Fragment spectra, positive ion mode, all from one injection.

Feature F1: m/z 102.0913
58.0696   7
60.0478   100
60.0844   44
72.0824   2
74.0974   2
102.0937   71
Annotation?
Best ion formula, uncertain: C5H12NO+. RT 2.2 min.

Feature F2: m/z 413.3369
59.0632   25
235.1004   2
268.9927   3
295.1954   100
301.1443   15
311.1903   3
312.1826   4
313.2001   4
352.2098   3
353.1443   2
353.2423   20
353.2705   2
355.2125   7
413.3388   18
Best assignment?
Best ion formula, uncertain: C23H45N2O4+. This ion alone may not settle the call. RT 2.2 min.

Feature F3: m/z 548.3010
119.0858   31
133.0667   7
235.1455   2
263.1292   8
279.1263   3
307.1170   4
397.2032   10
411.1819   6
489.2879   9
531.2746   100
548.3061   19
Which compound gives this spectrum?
Likely formula C33H38O6 ([M+NH4]+, ion C33H42NO6+). RT 2.2 min.
Peak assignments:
- 548.3061: C33H42NO6+ precursor
- 531.2746: C33H39O6+
- 411.1819: C24H27O6+
- 397.2032: C24H29O5+
- 263.1292: C15H19O4+
- 119.0858: C9H11+

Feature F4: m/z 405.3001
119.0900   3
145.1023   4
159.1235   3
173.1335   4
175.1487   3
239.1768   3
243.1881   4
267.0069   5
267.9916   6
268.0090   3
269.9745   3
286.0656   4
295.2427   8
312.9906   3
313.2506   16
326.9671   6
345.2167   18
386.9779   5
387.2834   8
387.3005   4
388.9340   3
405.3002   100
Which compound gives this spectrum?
Best ion formula, uncertain: C25H41O4+. RT 2.3 min.

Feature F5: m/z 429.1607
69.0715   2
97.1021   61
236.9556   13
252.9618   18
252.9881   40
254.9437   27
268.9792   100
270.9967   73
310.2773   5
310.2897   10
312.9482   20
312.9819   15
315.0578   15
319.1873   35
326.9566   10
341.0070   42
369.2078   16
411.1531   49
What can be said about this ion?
Neutral losses: H2O to 411.1531. Fragments with one fitting formula: 97.1021 C7H13+. RT 2.3 min.

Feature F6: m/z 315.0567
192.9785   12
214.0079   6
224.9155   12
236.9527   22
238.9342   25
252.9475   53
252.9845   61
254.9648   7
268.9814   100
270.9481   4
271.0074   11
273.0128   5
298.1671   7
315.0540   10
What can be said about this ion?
Likely inorganic or metal-containing ion. RT 2.6 min.

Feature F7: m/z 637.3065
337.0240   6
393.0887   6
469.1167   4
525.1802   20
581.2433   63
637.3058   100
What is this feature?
Best ion formula, uncertain: C33H51O8P2+. This ion alone may not settle the call. RT 2.6 min.
Peak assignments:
- 637.3058: C33H51O8P2+ precursor
- 581.2433: C29H43O8P2+
- 525.1802: C25H35O8P2+
- 469.1167: C21H27O8P2+
- 393.0887: C15H23O8P2+

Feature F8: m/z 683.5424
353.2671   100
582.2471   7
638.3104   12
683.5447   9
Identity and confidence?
Best ion formula, uncertain: C38H76NaO8+. RT 2.6 min.
Peak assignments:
- 683.5447: C38H76NaO8+ precursor
- 353.2671: C19H38NaO4+

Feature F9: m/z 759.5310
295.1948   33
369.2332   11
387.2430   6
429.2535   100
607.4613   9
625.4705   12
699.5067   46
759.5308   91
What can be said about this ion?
Ranked ion formulas (unconfirmed): C40H76N2O9P+ 0.10. RT 2.6 min.

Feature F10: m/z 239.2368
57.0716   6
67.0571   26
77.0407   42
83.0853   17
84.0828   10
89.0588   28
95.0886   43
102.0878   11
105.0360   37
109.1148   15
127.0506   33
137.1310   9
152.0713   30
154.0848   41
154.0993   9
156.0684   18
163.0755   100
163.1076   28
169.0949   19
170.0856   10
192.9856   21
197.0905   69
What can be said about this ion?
Fragments with one fitting formula: 83.0853 C6H11+. RT 2.6 min.

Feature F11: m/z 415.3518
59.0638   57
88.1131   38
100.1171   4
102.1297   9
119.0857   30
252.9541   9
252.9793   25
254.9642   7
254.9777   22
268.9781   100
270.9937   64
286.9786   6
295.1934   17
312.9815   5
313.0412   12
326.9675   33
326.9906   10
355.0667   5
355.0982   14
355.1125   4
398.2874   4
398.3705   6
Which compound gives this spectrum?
Fragments with one fitting formula: 119.0857 C9H11+, 88.1131 C5H14N+. RT 2.8 min.

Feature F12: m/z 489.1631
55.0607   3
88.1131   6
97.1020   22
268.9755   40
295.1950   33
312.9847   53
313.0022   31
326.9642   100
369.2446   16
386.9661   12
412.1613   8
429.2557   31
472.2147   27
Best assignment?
Fragments with one fitting formula: 97.1020 C7H13+, 88.1131 C5H14N+. RT 2.9 min.

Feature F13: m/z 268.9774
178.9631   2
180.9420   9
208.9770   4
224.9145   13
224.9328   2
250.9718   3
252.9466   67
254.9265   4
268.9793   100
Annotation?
Likely inorganic or metal-containing ion. RT 2.9 min.

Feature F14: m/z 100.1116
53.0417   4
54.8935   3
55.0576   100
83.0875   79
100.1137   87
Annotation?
Ion formula C6H14N+; adduct and structure open. A better scan would help confirm this. RT 2.9 min.

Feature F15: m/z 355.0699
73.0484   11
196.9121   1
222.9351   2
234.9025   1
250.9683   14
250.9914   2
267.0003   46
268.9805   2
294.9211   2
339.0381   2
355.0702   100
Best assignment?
Likely siloxane background ion. RT 2.9 min.

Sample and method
Run type: pooled QC
Dataset: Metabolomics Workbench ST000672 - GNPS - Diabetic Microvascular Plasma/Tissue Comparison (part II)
